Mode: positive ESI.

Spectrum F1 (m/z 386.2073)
83.0503   8 / 175.0160   4 / 227.0474   3 / 257.0571   11 <C11H14O5P+> / 313.1191   91 <C15H22O5P+ (C4H11N lost)> / 369.1816   100 <C19H30O5P+ (NH3 lost)> / 386.2089   19 <C19H33NO5P+ precursor>
Assignment: Best ion formula, uncertain: C19H33NO5P+. Confidence 0.57. tR 0.8 min.

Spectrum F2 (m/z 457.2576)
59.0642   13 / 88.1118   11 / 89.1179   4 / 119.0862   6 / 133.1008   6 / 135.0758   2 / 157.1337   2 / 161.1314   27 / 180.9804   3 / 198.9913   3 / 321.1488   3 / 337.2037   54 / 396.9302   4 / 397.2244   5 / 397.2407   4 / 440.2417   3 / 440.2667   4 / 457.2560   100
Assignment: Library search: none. No confident formula. Fragments with one fitting formula: 133.1008 C10H13+, 119.0862 C9H11+, 88.1118 C5H14N+. tR 1.0 min.

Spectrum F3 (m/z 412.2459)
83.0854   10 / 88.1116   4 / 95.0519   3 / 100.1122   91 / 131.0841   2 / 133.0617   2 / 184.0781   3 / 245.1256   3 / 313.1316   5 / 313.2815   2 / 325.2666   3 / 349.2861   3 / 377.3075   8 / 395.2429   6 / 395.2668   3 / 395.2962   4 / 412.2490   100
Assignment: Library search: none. Ranked ion formulas (unconfirmed): C25H34NO4+ 0.22. Fragments with one fitting formula: 100.1122 C6H14N+, 83.0854 C6H11+. tR 1.0 min.

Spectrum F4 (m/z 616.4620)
89.0605   2 <C4H9O2+> / 133.0851   4 <C6H13O3+> / 141.1625   1 / 177.1111   3 / 221.1392   1 <C10H21O5+> / 265.1689   1 / 273.2401   1 / 309.1890   1 / 327.1943   1 <C21H27O3+> / 371.2329   1 / 415.2531   1 / 459.2802   8 <C20H43O11+> / 498.1432   2 / 500.2452   1 / 556.2712   1 / 557.1634   9 / 599.4335   18 <C30H63O11+ (NH3 lost)> / 616.4608   100 <C30H66NO11+ precursor>
Assignment: Likely formula C30H62O11 ([M+NH4]+, ion C30H66NO11+). Likely class: Organooxygen compounds. This scan alone may not settle the call. Confidence 0.89. tR 1.0 min.
Ranked candidates for C30H62O11 [M+NH4]+: CCCCCCCCCCOCCOCCOCCOCCOCCOCCOCCOCCOCCOCCO, p=41%; CCCCCCC(CCC)OCCOCCOCCOCCOCCOCCOCCOCCOCCOCCO, p=5%; CCCCCCCCCCC(O)COCCOCCOCCOCCOCCOCCOCCOCCOCCO, p=4%; none of these, p=50%

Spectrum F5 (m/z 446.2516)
98.9872   2 / 107.0857   3 / 119.0860   30 <C9H11+> / 129.0530   3 / 133.0637   2 / 133.1021   13 <C10H13+> / 135.0812   9 <C9H11O+> / 149.0949   7 / 208.9552   3 / 295.1544   7 <C16H23O5+> / 309.1339   2 / 318.9192   6 / 415.2172   2 / 428.8890   16 / 429.2257   100 <C25H33O6+ (NH3 lost)> / 446.2510   37 <C25H36NO6+ precursor>
Assignment: Best ion formula, uncertain: C25H36NO6+. Another ion of the same compound would help confirm this. Confidence 0.54. tR 0.8 min.

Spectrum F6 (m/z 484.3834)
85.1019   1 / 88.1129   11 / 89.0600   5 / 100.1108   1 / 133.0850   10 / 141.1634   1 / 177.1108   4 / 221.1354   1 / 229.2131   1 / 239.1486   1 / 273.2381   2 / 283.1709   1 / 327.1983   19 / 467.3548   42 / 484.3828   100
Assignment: Best ion formula, uncertain: C24H54NO8+. This scan alone may not settle the call. tR 1.0 min.

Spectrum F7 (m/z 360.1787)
105.0341   21 <C7H5O+> / 163.0754   100 <C10H11O2+> / 343.1529   22 <C20H23O5+ (NH3 lost)> / 360.1818   8 <C20H26NO5+ precursor>
Assignment: [M+NH4]+ of C20H22O5; a weak lead is Di(propylene glycol) dibenzoate, CC(COCC(C)OC(=O)c1ccccc1)OC(=O)c1ccccc1 or something close to it. Confidence 0.58. tR 0.9 min.
Ranked candidates for C20H22O5 [M+NH4]+: Di(propylene glycol) dibenzoate, CC(COCC(C)OC(=O)c1ccccc1)OC(=O)c1ccccc1, p=40%; 3-(3-benzoyloxypropoxy)propyl benzoate, O=C(OCCCOCCCOC(=O)c1ccccc1)c1ccccc1, p=8%; 2-(2-benzoyloxypropoxy)propyl benzoate, CC(COC(=O)c1ccccc1)OCC(C)OC(=O)c1ccccc1, p=4%; 2-(1-benzoyloxypropan-2-yloxy)propyl benzoate, CC(COC(=O)c1ccccc1)OC(C)COC(=O)c1ccccc1, p=3%; none of these, p=45%

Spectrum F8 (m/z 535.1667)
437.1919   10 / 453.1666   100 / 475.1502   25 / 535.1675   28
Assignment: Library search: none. Ranked ion formulas (unconfirmed): C25H33ClNaO9+ 0.10. tR 0.8 min.

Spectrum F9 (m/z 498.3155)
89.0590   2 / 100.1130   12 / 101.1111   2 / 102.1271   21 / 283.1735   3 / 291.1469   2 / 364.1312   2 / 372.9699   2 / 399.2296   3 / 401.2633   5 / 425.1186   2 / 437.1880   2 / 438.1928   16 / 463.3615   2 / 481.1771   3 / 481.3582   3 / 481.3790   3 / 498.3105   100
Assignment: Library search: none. No confident formula. Fragments with one fitting formula: 102.1271 C6H16N+, 100.1130 C6H14N+, 89.0590 C4H9O2+. tR 0.9 min.

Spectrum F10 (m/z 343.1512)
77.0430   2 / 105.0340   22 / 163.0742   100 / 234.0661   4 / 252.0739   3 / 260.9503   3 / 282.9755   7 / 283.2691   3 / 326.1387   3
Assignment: Best ion formula, uncertain: C20H23O5+. Another ion of the same compound would help confirm this. tR 0.9 min.

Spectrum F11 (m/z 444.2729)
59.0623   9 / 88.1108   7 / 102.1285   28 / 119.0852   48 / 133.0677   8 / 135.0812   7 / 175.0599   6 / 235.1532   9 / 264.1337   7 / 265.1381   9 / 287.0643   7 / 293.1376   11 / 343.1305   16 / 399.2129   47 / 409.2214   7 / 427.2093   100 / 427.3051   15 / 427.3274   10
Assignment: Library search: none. No confident formula. Fragments with one fitting formula: 135.0812 C9H11O+, 119.0852 C9H11+, 102.1285 C6H16N+. tR 1.0 min.

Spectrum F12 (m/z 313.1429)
65.0396   2 / 91.0552   70 <C7H7+> / 121.0293   3 / 149.0229   100 <C8H5O3+> / 159.0807   2 / 205.0849   30 <C12H13O3+> / 239.0649   4 / 239.1137   2 / 313.1423   42 <C19H21O4+ precursor>
Assignment: [M+H]+ of C19H20O4; probably Benzyl butyl phthalate, CCCCOC(=O)c1ccccc1C(=O)OCc1ccccc1 or a near isomer. Confidence 0.81. tR 1.1 min.
Ranked candidates for C19H20O4 [M+H]+: Benzyl butyl phthalate, CCCCOC(=O)c1ccccc1C(=O)OCc1ccccc1, p=45%; none of these, p=55%

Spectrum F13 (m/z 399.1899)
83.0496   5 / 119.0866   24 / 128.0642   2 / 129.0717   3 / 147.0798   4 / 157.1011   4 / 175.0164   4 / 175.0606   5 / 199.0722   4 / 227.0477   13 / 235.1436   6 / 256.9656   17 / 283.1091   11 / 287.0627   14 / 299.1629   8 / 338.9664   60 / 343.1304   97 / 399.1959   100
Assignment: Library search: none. No confident formula. Precursor loses C4H8 to 343.1304. Fragments with one fitting formula: 83.0496 C5H7O+. tR 0.9 min.

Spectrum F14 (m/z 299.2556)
57.0713   8 / 83.0852   6 <C6H11+> / 95.0858   8 <C7H11+> / 97.1006   7 <C7H13+> / 109.1064   5 / 130.9378   23 / 139.1074   5 / 147.1163   5 <C11H15+> / 153.0166   5 / 180.9780   6 / 187.0002   30 / 235.2428   5 <C17H31+ (CH2O2 + H2O lost)> / 239.1395   7 / 243.0655   9 / 245.2267   9 <C18H29+ (3 H2O lost)> / 253.2527   7 <C17H33O+ (CH2O2 lost)> / 263.2419   19 / 281.2485   100 <C18H33O2+ (H2O lost)>
Assignment: Likely formula C18H34O3 ([M+H]+, ion C18H35O3+). This scan alone may not settle the call. Confidence 0.74. tR 0.9 min.
Ranked candidates for C18H34O3 [M+H]+: 10-Oxooctadecanoic acid, CCCCCCCCC(=O)CCCCCCCCC(=O)O, p=10%; 12-Oxooctadecanoic acid, CCCCCCC(=O)CCCCCCCCCCC(=O)O, p=6%; 4-Oxooctadecanoic acid, CCCCCCCCCCCCCCC(=O)CCC(=O)O, p=3%; none of these, p=81%

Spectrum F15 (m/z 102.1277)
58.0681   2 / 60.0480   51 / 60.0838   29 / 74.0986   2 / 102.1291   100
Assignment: Best ion formula, uncertain: C6H16N+. tR 1.1 min.

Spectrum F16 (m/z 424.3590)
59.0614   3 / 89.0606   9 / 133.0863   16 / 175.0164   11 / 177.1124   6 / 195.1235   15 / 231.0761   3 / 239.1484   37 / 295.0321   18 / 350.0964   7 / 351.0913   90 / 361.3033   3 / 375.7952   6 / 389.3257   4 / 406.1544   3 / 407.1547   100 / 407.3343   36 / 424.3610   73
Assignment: Best ion formula, uncertain: C22H50NO6+. tR 0.9 min.

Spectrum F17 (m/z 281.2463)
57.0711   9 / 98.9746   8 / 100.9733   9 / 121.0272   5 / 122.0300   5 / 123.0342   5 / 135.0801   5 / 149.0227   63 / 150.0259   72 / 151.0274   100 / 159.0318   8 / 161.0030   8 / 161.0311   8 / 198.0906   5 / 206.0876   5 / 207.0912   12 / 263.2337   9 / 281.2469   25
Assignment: Composition C18H33O2+; not identified further. This scan alone may not settle the call. Some main peaks are unassigned, so the spectrum may be mixed. tR 1.0 min.

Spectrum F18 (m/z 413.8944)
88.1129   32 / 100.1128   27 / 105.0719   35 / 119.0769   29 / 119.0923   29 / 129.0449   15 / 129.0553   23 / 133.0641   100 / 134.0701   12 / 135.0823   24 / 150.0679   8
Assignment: Likely inorganic or metal-containing ion. This scan alone may not settle the call. Confidence 0.68. tR 0.6 min.

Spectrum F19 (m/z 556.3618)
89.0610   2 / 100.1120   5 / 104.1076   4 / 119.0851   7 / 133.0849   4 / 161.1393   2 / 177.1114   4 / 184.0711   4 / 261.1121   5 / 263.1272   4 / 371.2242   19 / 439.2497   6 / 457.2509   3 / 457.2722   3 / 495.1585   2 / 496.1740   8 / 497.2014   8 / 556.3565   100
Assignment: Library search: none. No confident formula. Fragments with one fitting formula: 161.1393 C6H17N4O+, 119.0851 C9H11+, 104.1076 C5H14NO+, 100.1120 C6H14N+. Possible markers: 104.1076 (choline). tR 1.1 min.

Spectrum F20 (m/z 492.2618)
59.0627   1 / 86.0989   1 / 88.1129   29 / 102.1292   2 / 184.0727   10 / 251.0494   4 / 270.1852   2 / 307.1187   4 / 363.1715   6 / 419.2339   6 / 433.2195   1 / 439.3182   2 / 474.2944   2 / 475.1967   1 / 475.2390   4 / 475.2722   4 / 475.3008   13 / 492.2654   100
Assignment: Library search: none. No confident formula. Precursor loses NH3 to 475.2390. Fragments with one fitting formula: 88.1129 C5H14N+. tR 0.9 min.

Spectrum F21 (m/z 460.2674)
107.0864   3 / 119.0862   74 <C9H11+> / 129.0553   2 / 133.0658   2 / 135.0807   23 <C9H11O+> / 147.0658   2 / 281.1381   14 <C15H21O5+> / 295.1176   3 / 363.3103   3 / 397.2003   3 / 415.2112   100 <C24H31O6+ (C2H7N lost)> / 443.2066   7 / 460.2686   97 <C26H38NO6+ precursor>
Assignment: Best ion formula, uncertain: C26H38NO6+. Confidence 0.59. tR 0.7 min.

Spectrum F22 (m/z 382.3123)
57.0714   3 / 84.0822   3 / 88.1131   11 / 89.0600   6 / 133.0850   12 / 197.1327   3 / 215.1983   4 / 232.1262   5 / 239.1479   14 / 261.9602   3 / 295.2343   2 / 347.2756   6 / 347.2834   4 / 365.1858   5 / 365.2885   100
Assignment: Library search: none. Ranked ion formulas (unconfirmed): C23H44NOS+ 0.09. Precursor loses NH3 to 365.2885. Fragments with one fitting formula: 89.0600 C4H9O2+. tR 1.0 min.

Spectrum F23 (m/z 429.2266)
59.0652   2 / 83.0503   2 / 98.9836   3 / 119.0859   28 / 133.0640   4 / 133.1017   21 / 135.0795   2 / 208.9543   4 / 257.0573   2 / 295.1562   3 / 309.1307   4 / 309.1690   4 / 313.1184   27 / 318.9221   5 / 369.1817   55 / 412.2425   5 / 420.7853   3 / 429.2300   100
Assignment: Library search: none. No confident formula. Fragments with one fitting formula: 133.1017 C10H13+, 119.0859 C9H11+. tR 0.8 min.

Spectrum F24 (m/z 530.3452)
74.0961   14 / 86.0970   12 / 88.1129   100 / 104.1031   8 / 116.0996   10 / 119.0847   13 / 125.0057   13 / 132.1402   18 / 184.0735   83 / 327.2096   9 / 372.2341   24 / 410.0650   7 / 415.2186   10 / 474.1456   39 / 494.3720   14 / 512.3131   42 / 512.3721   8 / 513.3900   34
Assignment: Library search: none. No confident formula. Precursor loses HCl to 494.3720. Fragments with one fitting formula: 88.1129 C5H14N+, 86.0970 C5H12N+, 74.0961 C4H12N+. tR 1.0 min.

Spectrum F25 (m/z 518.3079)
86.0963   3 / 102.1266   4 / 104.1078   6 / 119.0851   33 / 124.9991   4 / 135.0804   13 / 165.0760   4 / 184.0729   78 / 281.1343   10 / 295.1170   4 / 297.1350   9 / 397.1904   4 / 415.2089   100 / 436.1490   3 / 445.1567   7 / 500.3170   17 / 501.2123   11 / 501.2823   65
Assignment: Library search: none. Ranked ion formulas (unconfirmed): C27H45NNaO7+ 0.12. Precursor loses NH3 to 501.2823. Fragments with one fitting formula: 119.0851 C9H11+, 104.1078 C5H14NO+. tR 0.9 min.

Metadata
Organism: Rattus norvegicus
Method: RP LC-QTOF
Treatment: untrained control
Material: plasma
Sex: Female
Strain: high responder to training (HRT)
Time: 106 week of age
Dataset: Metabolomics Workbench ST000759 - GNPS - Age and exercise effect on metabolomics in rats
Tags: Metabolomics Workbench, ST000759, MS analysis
